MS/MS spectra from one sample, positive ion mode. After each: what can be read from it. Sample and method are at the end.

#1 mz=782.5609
{91.0539, 0.02};{93.0696, 0.01};{95.0853, 0.04} C7H11+;{97.1010, 0.01};{105.0697, 0.02};{109.1010, 0.03};{119.0855, 0.03};{121.1012, 0.01};{123.1167, 0.02};{124.9997, 0.02};{133.1011, 0.02};{146.9818, 0.33} C2H5NaO4P+;{147.1167, 0.01};{184.0732, 1.00};{185.0770, 0.01};{203.1793, 0.04};{267.2687, 0.02};{341.3047, 0.22} C21H41O3+;{395.3150, 0.02};{467.2526, 0.02};{577.5186, 0.15};{578.5225, 0.03};{599.5005, 0.21};{600.5048, 0.03};{627.5342, 0.21};{628.5394, 0.02};{641.5495, 0.03};{723.4937, 0.06} C39H73NaO8P+ loss of C3H9N
-> Tentative composition C42H82NNaO8P+. Class: Glycerophospholipids. Estimated probability 0.79. Eluted at 3434 s.

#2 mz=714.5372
{146.9817, 0.18} C2H5NaO4P+;{184.0731, 0.04};{509.4917, 0.36} C33H65O3+;{531.4734, 0.10} C33H64NaO3+ loss of C5H14NO4P;{655.4662, 1.00} C35H69NaO7P+ loss of C3H9N;{656.4757, 0.02};{714.5394, 0.28} precursor
-> Likely the lipid PC O-30:0 (C38H78NO7P, [M+Na]+). Estimated probability 0.89. Eluted at 3239 s.

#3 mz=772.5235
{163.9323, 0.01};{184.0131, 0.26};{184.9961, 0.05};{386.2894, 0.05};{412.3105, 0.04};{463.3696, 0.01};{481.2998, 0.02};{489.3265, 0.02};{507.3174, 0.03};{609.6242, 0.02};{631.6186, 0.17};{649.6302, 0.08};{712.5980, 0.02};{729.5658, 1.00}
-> Tentative composition C43H76NNaO7P+. A better scan would help confirm this. Some main peaks are unassigned, so the spectrum may be mixed. Eluted at 3351 s.

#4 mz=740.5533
{146.9817, 0.18} C2H5NaO4P+;{184.0732, 0.04};{535.5079, 0.30};{557.4897, 0.14};{599.5020, 0.02};{681.4816, 1.00} C37H71NaO7P+ loss of C3H9N;{682.4853, 0.03};{740.5556, 0.29} precursor
-> A weak lead: PC O-32:1, C40H80NO7P, [M+Na]+. Estimated probability 0.55. Eluted at 3277 s.

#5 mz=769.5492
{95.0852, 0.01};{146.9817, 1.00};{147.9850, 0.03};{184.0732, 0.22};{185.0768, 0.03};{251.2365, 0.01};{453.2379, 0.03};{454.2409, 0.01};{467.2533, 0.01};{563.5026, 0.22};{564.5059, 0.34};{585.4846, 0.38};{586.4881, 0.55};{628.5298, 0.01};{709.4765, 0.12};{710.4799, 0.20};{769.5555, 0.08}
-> A weak lead: PE 36:1, C41H80NO8P, [M+Na]+. What was isolated is the M+1 isotope of that ion. Estimated probability 0.67. Eluted at 3234 s.

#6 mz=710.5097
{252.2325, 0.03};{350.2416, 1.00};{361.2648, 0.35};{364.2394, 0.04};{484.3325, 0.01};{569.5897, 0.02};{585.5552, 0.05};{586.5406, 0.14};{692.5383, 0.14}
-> Tentative composition C40H73NO7P+. A better scan would help confirm this. Some main peaks are unassigned, so the spectrum may be mixed. Eluted at 3229 s.

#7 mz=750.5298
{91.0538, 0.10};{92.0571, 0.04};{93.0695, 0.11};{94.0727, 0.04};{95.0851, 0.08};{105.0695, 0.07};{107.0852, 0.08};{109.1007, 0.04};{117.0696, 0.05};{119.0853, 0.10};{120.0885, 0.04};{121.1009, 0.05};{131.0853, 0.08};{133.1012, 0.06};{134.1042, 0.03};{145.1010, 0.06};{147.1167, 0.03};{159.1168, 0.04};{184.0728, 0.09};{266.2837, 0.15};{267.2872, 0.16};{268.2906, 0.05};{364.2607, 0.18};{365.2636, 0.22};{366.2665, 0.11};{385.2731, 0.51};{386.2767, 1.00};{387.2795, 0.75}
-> By mass alone: 145.1010 C11H13+, 133.1012 C10H13+, 131.0853 C10H11+, 121.1009 C9H13+, 119.0853 C9H11+, 117.0696 C9H9+, 107.0852 C8H11+, 105.0695 C8H9+, 95.0851 C7H11+, 93.0695 C7H9+, 91.0538 C7H7+. Formula: undetermined. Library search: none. Eluted at 3281 s.

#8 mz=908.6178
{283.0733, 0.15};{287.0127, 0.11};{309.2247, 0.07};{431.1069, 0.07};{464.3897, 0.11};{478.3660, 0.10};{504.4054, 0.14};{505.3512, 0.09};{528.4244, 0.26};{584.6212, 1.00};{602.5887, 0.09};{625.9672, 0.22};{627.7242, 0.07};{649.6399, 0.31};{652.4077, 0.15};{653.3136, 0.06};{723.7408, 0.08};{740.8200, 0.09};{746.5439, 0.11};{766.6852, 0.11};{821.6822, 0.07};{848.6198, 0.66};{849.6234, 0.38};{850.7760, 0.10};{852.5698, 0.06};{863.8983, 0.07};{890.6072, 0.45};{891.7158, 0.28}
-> Tentative composition C47H91NO13P+. A better scan would help confirm this. Eluted at 3279 s.

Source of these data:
Organism or sample type: Homo sapiens
Mass spectrometer: LTQ Orbitrap Velos
Preparation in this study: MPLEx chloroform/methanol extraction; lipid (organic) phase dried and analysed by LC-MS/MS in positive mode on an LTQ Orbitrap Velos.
Method: lipidomics, positive mode
Material: Calu-3 2B4 cells
Time: 12 hours
Treatment: mock infection
Project: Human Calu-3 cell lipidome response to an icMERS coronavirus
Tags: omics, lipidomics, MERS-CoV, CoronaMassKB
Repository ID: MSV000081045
